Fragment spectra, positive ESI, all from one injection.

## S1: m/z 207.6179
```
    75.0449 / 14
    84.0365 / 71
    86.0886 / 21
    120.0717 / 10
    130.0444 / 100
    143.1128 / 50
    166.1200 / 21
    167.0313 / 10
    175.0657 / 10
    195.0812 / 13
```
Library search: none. No confident formula. Elutes at 65 s.

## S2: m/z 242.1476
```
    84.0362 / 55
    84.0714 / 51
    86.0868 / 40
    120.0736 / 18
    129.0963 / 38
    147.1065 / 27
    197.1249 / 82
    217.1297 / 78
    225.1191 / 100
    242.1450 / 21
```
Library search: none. No confident formula. Losses from the precursor: CH3NO to 197.1249. Elutes at 62 s.

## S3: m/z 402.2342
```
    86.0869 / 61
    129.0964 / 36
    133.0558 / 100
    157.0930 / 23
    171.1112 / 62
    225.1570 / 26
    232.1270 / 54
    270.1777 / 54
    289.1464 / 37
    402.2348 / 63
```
Likely formula C17H31N5O6 ([M+H]+, ion C17H32N5O6+). Elutes at 61 s.

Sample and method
Organism listed for the study: Homo sapiens
Instrument: maXis
Preparation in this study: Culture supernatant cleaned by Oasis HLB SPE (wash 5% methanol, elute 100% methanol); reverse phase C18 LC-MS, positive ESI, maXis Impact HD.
Medium: tryptic soy broth
Method: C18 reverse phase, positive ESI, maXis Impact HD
Extract: SPE, 100% methanol elution
Strain: Escherichia coli MS 145-7
Setting: aerobic
Material: culture supernatant
Study: HMP cultures full set
Accession: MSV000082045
